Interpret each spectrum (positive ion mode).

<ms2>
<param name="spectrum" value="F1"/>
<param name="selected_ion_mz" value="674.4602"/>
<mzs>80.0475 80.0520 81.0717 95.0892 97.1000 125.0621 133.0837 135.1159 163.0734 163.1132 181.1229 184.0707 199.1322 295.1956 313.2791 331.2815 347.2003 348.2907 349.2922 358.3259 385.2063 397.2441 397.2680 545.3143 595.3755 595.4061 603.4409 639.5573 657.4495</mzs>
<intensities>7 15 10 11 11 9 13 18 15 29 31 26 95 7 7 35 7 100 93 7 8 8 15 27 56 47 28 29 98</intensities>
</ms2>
Tentative composition C39H64NO8+. A better scan would help confirm this. RT = 493 s

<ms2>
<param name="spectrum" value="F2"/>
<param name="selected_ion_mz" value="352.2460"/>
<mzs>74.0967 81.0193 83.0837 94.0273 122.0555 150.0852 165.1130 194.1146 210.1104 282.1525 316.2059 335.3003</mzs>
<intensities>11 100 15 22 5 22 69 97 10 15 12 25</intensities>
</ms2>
C18H35NNaO4+; most likely C18H35NO4 as [M+Na]+. No structure assigned. Confidence 0.75. RT = 481 s.
Possible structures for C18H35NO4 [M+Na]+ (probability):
CCCCCCCCC1OOC(CCCCCCCC(N)=O)O1 (in silico) (19%)
not listed (81%)

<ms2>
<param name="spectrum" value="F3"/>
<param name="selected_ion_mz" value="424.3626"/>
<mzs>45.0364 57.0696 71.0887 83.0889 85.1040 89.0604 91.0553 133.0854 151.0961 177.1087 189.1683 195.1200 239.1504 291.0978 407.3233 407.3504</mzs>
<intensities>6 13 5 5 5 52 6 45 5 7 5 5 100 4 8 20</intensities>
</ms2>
[M+NH4]+ of C22H46O6; a weak lead is Laureth-5, CCCCCCCCCCCCOCCOCCOCCOCCOCCO or something close to it. Likely class: Organooxygen compounds. Confidence 0.67. RT = 477 s.
Possible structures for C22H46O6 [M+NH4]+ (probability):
Laureth-5, CCCCCCCCCCCCOCCOCCOCCOCCOCCO (67%)
CCCCCCCCCCC(C)OCCOCCOCCOCCOCCO (6%)
not listed (27%)

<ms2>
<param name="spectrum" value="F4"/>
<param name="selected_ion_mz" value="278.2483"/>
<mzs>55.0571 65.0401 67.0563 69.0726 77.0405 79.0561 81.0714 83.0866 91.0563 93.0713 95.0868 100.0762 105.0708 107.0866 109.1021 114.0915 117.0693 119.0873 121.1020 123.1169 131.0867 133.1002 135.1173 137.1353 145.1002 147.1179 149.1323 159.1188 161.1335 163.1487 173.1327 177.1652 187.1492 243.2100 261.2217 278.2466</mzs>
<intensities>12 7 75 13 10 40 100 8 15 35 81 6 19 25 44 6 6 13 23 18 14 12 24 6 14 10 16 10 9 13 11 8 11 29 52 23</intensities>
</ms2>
The ion is C18H32NO+. Confidence 0.98. RT = 483 s

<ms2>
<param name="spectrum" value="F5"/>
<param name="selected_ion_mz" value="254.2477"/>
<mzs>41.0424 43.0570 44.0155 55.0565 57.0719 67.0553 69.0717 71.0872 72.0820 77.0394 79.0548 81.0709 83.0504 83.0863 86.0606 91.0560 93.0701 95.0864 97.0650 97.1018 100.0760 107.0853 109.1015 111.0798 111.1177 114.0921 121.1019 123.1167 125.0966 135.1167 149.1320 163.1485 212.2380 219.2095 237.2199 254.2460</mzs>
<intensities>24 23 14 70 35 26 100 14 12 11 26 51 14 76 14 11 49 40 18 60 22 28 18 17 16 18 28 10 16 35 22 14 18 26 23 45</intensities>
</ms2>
The ion is C16H32NO+. Confidence 1.00. RT = 486 s

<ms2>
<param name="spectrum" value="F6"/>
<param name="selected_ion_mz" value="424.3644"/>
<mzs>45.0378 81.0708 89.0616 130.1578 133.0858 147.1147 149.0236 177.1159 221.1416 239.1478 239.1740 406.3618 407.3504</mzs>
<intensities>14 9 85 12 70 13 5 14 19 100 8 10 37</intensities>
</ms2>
Main product ions: 239.1478 C10H23O6+, 81.0708 C6H9+. Likely Laureth-5, CCCCCCCCCCCCOCCOCCOCCOCCOCCO or a close isomer (C22H46O6, [M+NH4]+). RT = 476 s

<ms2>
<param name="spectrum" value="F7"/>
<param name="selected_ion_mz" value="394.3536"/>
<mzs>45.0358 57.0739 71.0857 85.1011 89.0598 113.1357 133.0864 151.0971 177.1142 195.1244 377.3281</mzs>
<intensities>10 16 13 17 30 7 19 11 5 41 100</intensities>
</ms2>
Fragments: 377.3281 C21H45O5+, 195.1244 C8H19O5+, 151.0971 C6H15O4+, 85.1011 C6H13+, 71.0857 C5H11+. C21H48NO5+; most likely C21H44O5 as [M+NH4]+. No structure assigned. Confidence 0.90. RT = 482 s.
Possible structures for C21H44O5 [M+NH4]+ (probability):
2-[2-[2-(2-tridecoxyethoxy)ethoxy]ethoxy]ethanol, CCCCCCCCCCCCCOCCOCCOCCOCCO (25%)
2-[2-[2-[2-(11-methyldodecoxy)ethoxy]ethoxy]ethoxy]ethanol, CC(C)CCCCCCCCCCOCCOCCOCCOCCO (3%)
not listed (72%)

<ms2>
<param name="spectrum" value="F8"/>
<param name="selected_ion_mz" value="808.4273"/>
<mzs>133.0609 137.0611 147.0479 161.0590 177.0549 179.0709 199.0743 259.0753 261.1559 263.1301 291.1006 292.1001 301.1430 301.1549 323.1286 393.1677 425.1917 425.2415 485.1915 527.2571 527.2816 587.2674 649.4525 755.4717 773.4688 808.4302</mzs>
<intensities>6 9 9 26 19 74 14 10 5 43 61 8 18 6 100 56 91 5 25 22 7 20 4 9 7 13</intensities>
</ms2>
Tentative composition C45H62NO12+. Confidence 0.80. RT = 478 s

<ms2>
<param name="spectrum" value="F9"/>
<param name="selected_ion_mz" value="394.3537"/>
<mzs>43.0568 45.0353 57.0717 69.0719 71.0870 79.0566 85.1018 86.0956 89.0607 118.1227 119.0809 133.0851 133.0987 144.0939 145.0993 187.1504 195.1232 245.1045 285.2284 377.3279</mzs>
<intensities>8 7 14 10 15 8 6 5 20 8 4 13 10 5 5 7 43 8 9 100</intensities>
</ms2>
Tentative composition C21H48NO5+. A better scan would help confirm this. Confidence 0.73. RT = 477 s.
Possible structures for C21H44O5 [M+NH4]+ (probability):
2-[2-[2-(2-tridecoxyethoxy)ethoxy]ethoxy]ethanol, CCCCCCCCCCCCCOCCOCCOCCOCCO (24%)
2-[2-[2-[2-(11-methyldodecoxy)ethoxy]ethoxy]ethoxy]ethanol, CC(C)CCCCCCCCCCOCCOCCOCCOCCO (4%)
not listed (72%)

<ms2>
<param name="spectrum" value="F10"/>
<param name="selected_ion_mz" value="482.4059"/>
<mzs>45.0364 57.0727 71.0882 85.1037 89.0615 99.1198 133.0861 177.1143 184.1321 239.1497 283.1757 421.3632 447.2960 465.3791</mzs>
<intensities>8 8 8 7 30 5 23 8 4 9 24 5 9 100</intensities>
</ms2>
C25H56NO7+; most likely C25H52O7 as [M+NH4]+. No structure assigned. Likely class: Organooxygen compounds. A better scan would help confirm this. Confidence 0.84. RT = 475 s.
Possible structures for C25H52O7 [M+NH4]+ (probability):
CCCCCCCCCCCCCOCCOCCOCCOCCOCCOCCO (27%)
CC(C)CCCCCCCCCCOCCOCCOCCOCCOCCOCCO (12%)
not listed (61%)

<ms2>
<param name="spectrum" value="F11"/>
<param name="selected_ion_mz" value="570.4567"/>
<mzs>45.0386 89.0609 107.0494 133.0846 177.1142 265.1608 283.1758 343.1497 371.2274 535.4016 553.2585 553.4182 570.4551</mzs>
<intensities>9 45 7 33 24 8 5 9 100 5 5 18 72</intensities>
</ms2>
The ion is C29H64NO9+. A better scan would help confirm this. Confidence 0.94. RT = 491 s

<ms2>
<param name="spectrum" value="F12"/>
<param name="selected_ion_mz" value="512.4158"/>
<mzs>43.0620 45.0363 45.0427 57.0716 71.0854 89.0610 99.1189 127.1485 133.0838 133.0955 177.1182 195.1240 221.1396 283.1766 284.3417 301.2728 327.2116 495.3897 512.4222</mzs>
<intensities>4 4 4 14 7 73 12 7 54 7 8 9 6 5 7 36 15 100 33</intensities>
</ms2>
[M+NH4]+ of C26H54O8; a weak lead is Dodecylheptaglycol, CCCCCCCCCCCCOCCOCCOCCOCCOCCOCCOCCO or something close to it. Likely class: Organooxygen compounds. A better scan would help confirm this. Confidence 0.63. RT = 483 s.
Possible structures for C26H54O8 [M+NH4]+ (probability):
Dodecylheptaglycol, CCCCCCCCCCCCOCCOCCOCCOCCOCCOCCOCCO (63%)
not listed (37%)

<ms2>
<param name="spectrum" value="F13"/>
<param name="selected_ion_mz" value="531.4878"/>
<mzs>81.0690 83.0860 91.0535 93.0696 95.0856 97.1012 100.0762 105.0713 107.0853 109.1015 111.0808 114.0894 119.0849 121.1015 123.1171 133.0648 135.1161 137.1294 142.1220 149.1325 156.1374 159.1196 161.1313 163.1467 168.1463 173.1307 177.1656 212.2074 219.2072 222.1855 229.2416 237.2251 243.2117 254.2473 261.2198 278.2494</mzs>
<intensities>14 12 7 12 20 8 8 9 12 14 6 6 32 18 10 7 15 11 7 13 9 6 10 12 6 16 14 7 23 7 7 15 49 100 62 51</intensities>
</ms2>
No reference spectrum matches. Candidate ion formulas, none certain: C34H63N2O2+ (score 0.69, explains 80%). If right, neutral C34H62N2O2, [M+H]+. Small ions: 121.1015 C9H13+, 109.1015 C8H13+, 95.0856 C7H11+. RT = 486 s

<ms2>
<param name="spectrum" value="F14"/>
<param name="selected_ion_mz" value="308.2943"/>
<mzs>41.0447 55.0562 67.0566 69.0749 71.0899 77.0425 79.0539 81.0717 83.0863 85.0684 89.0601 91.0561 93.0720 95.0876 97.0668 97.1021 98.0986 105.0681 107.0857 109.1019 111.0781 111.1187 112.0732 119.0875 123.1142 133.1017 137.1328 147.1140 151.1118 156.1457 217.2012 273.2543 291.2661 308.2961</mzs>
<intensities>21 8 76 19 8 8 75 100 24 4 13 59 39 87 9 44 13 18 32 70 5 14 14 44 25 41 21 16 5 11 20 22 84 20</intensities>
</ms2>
The ion is C20H38NO+. A better scan would help confirm this. Much of the strong signal is not assigned to this ion. RT = 483 s

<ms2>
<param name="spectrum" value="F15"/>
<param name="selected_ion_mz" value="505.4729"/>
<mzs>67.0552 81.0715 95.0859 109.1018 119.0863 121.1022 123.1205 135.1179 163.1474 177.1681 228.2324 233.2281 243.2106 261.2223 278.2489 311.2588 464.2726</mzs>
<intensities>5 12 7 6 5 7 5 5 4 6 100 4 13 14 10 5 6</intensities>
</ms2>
Tentative composition C32H61N2O2+. Confidence 0.68. RT = 478 s.
Possible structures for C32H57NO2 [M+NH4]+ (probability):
CCC=CCC=CCC=CCCCCCCCC(=O)NC(=O)CCCCCCCCCCCCC (in silico) (20%)
not listed (80%)

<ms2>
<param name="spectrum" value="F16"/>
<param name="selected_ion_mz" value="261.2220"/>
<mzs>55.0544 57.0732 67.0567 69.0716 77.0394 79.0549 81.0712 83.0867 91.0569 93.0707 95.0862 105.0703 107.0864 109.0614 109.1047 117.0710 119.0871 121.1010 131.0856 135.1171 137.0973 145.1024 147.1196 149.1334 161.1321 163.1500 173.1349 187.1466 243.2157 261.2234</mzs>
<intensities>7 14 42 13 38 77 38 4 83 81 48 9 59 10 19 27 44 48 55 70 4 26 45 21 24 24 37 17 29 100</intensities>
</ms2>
Fragments: 135.1171 C10H15+, 131.0856 C10H11+, 107.0864 C8H11+, 95.0862 C7H11+, 93.0707 C7H9+, 79.0549 C6H7+. The ion is C18H29O+. Confidence 1.00. RT = 482 s

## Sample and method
Instrument: TripleTOF 5600
Sample metadata: run type: pooled QC; method: positive mode, TripleTOF 5600
Project: Nitrogen deposition soil samples
Repository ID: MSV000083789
